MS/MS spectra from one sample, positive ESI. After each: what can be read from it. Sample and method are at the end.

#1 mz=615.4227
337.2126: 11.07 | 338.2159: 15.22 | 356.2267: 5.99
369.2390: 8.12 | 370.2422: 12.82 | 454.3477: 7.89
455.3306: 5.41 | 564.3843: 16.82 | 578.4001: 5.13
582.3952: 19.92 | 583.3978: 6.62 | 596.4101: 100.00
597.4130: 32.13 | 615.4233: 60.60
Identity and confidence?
Best ion formula, uncertain: C31H57N4O8+. What was isolated is the M+2 isotope of that ion. RT 2836 s.

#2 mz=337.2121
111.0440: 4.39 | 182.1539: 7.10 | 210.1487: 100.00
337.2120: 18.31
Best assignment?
Likely formula C18H28N2O4 ([M+H]+, ion C18H29N2O4+). Estimated probability 0.74. RT 2963 s.
Annotated peaks: 111.0440 = C6H7O2+; 182.1539 = C11H20NO+ (C7H9NO3 lost); 210.1487 = C12H20NO2+ (C6H9NO2 lost); 337.2120 = precursor

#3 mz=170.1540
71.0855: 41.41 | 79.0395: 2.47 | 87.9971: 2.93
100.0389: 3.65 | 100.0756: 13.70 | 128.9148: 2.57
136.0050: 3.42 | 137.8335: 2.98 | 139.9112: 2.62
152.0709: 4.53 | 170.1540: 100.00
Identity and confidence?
Best ion formula, uncertain: C10H20NO+. Possibly formed in the source. Estimated probability 0.84. RT 3301 s.
Annotated peaks: 71.0855 = C5H11+ (C5H9NO lost); 100.0756 = C5H10NO+ (C5H10 lost); 170.1540 = precursor

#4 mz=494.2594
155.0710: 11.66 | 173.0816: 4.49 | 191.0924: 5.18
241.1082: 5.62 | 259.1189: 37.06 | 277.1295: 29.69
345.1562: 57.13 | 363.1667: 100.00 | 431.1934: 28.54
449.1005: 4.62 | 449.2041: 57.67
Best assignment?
Candidate ion formulas, none certain: C22H40NO11+ (score 0.55, explains 94%). Assuming C22H40NO11+: main product ions: 449.2041 C20H33O11+, 431.1934 C20H31O10+, 363.1667 C16H27O9+, 345.1562 C16H25O8+, 277.1295 C12H21O7+, 259.1189 C12H19O6+, 241.1082 C12H17O5+, 191.0924 C8H15O5+, 173.0816 C8H13O4+, 155.0710 C8H11O3+. Precursor loses C2H7N to 449.2041. RT 3431 s.

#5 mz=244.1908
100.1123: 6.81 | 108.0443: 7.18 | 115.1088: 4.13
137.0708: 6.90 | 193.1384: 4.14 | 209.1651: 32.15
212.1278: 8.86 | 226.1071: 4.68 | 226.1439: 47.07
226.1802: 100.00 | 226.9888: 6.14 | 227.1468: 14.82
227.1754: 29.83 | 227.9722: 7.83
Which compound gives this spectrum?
Best ion formula, uncertain: C13H26NO3+. Some main peaks are unassigned, so the spectrum may be mixed. RT 3498 s.

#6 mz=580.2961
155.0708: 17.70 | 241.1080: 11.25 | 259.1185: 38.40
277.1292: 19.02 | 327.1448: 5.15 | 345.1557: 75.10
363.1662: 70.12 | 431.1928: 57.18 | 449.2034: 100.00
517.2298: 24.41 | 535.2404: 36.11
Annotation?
Likely formula C26H42O13 ([M+NH4]+, ion C26H46NO13+). Class: Carboxylic acids and derivatives. Estimated probability 0.88. RT 3848 s.
Candidates for C26H42O13 [M+NH4]+, with the chance of each: CCOC(=O)CC(C)OC(=O)CC(C)OC(=O)CC(C)OC(=O)CC(C)OC(=O)CC(C)OC(=O)CC(C)O (in silico) 18%; other 82%
Annotated peaks: 155.0708 = C8H11O3+; 241.1080 = C12H17O5+; 259.1185 = C12H19O6+; 277.1292 = C12H21O7+; 327.1448 = C16H23O7+; 345.1557 = C16H25O8+; 363.1662 = C16H27O9+; 431.1928 = C20H31O10+ (C6H15NO3 lost); 449.2034 = C20H33O11+ (C6H13NO2 lost); 517.2298 = C24H37O12+ (C2H9NO lost); 535.2404 = C24H39O13+ (C2H7N lost)

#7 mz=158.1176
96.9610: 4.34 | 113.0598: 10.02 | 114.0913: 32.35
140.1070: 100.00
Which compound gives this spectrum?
Likely formula C8H15NO2 ([M+H]+, ion C8H16NO2+). Estimated probability 0.89. RT 3969 s.
Annotated peaks: 113.0598 = C6H9O2+ (C2H7N lost); 114.0913 = C6H12NO+ (C2H4O lost); 140.1070 = C8H14NO+ (H2O lost)

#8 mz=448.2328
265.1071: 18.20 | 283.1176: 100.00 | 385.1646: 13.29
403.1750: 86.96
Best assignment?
Candidate ion formulas, none certain: C24H34NO7+ (score 0.64, explains 92%). Assuming C24H34NO7+: fragment formulas: 403.1750 C22H27O7+, 385.1646 C22H25O6+, 283.1176 C14H19O6+, 265.1071 C14H17O5+. Precursor loses C2H7N to 403.1750. RT 4162 s.

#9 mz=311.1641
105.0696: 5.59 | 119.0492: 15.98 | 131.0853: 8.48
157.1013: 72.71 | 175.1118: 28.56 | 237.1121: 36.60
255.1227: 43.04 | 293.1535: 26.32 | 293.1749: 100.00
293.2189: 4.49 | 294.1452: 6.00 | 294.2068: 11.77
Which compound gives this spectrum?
Precursor loses H2O to 293.1535. RT 4288 s.

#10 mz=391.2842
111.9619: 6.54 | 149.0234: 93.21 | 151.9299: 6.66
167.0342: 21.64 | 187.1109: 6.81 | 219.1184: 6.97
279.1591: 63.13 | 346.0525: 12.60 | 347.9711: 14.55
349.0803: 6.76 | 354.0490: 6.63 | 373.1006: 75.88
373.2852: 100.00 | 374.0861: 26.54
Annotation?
Composition C24H39O4+; not identified further. Some main peaks are unassigned, so the spectrum may be mixed. RT 4542 s.

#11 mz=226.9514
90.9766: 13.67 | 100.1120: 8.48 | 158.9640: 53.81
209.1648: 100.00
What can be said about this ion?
Reads as inorganic or metal-containing ion. This scan alone may not settle the call. Estimated probability 0.78. RT 4632 s.

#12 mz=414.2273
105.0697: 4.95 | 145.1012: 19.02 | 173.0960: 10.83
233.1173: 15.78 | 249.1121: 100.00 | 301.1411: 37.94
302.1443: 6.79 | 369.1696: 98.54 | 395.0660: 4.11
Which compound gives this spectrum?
Precursor loses C2H7N to 369.1696. RT 4639 s.

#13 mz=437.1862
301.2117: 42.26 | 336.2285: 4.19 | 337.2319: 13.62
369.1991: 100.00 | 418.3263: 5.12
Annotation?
Candidate ion formulas, none certain: C18H34N2O6PS+ (score 0.14, explains 68%). RT 4689 s.

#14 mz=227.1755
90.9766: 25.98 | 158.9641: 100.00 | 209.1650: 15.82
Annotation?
Best ion formula, uncertain: C12H23N2O2+. This spectrum alone may not be enough to confirm it. Some main peaks are unassigned, so the spectrum may be mixed. RT 4694 s.

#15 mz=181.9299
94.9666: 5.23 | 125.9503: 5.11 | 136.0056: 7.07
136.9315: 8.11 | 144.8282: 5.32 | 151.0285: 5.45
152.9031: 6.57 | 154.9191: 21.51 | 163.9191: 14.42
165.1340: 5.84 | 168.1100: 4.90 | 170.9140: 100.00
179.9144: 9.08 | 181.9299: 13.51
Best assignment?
Reads as inorganic or metal-containing ion. Estimated probability 0.80. RT 5012 s.

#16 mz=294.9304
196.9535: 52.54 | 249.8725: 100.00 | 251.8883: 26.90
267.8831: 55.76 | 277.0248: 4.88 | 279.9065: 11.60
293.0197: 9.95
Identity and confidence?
Reads as inorganic or metal-containing ion. Estimated probability 0.80. RT 5014 s.

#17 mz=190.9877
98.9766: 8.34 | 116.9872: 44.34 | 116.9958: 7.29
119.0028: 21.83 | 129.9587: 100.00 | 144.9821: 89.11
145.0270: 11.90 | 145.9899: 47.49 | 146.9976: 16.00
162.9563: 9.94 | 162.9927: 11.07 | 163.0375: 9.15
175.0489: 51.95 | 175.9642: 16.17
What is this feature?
Likely iron adduct ion: FeC4H9NO4+. Estimated probability 0.97. RT 5039 s.

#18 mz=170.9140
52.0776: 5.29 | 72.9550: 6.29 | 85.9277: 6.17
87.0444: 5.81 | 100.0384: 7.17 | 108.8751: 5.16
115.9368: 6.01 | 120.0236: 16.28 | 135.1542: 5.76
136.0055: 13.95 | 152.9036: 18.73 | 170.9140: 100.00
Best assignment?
Best ion formula, uncertain: C2H3Cl3NaO+. RT 5057 s.

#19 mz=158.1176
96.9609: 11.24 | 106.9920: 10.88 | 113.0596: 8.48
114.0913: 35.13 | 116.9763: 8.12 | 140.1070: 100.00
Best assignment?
Best ion formula, uncertain: C8H16NO2+. This spectrum alone may not be enough to confirm it. Estimated probability 0.73. RT 5076 s.
Annotated peaks: 113.0596 = C6H9O2+ (C2H7N lost); 114.0913 = C6H12NO+ (C2H4O lost); 140.1070 = C8H14NO+ (H2O lost)

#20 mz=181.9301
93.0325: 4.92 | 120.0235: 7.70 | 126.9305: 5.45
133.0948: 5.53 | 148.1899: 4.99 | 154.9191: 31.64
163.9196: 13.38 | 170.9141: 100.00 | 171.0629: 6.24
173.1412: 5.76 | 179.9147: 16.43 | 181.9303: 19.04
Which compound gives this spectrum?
Reads as inorganic or metal-containing ion. Estimated probability 0.80. RT 5078 s.

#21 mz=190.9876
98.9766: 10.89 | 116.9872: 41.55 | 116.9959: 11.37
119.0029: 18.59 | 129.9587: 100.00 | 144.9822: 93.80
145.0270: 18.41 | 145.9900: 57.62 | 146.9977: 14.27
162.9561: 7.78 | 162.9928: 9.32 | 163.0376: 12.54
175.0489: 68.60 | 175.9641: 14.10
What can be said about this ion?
Likely iron adduct ion: FeC4H9NO4+. Estimated probability 0.97. RT 5082 s.

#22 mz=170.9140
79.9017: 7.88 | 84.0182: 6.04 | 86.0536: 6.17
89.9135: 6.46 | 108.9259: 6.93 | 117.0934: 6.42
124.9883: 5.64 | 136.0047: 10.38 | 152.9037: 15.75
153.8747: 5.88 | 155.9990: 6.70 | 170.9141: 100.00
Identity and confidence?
Best ion formula, uncertain: C2H3Cl3NaO+. RT 5093 s.

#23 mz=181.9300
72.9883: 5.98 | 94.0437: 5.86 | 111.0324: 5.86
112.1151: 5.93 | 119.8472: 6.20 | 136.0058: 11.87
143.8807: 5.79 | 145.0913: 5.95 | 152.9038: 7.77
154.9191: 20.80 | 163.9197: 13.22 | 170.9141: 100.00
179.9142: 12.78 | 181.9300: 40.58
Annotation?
Reads as inorganic or metal-containing ion. Estimated probability 0.80. RT 5112 s.

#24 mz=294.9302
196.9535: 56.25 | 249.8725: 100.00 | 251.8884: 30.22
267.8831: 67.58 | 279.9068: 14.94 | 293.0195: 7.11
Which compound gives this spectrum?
Reads as inorganic or metal-containing ion. Estimated probability 0.80. RT 5119 s.

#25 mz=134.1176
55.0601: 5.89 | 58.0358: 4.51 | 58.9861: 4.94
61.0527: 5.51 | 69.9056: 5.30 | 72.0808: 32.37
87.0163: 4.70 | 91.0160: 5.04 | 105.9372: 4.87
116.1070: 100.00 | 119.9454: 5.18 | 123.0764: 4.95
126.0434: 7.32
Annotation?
Candidate ion formulas, none certain: C6H16NO2+ (score 0.73, explains 44%). The first would be C6H15NO2 as [M+H]+. Assuming C6H16NO2+: fragments: 116.1070 C6H14NO+, 72.0808 C4H10N+. Precursor loses H2O to 116.1070. RT 5143 s.

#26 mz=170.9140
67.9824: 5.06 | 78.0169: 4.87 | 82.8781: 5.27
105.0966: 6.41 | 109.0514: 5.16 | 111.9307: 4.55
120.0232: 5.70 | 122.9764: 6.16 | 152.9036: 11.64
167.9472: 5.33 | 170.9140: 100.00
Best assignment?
Best ion formula, uncertain: C2H3Cl3NaO+. RT 5229 s.

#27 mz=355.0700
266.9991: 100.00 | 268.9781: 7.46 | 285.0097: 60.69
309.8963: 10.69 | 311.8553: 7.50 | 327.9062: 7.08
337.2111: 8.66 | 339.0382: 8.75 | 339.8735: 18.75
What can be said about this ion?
Reads as siloxane background ion. Estimated probability 0.95. RT 5242 s.

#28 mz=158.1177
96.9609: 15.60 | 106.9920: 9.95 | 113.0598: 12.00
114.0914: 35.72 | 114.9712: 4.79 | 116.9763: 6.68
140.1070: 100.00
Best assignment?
Best ion formula, uncertain: C8H16NO2+. This spectrum alone may not be enough to confirm it. Estimated probability 0.75. RT 5284 s.
Annotated peaks: 113.0598 = C6H9O2+ (C2H7N lost); 114.0914 = C6H12NO+ (C2H4O lost); 140.1070 = C8H14NO+ (H2O lost)

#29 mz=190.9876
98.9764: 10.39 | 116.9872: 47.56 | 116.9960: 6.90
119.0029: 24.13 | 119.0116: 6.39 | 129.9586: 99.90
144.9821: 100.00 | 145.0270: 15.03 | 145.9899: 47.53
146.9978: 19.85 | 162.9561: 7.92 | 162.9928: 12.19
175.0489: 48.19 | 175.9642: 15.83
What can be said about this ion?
Likely iron adduct ion: FeC4H9NO4+. Estimated probability 0.97. RT 5320 s.

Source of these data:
Source given for the study: environmental samples
Instrument: LTQ Orbitrap Velos Pro
Sample: material: stream water; health: hydraulic fracturing unimpacted; microcosm type: abiotic; treatment: DBNPA biocide; time: day 21; setting: East Elk stream
Study: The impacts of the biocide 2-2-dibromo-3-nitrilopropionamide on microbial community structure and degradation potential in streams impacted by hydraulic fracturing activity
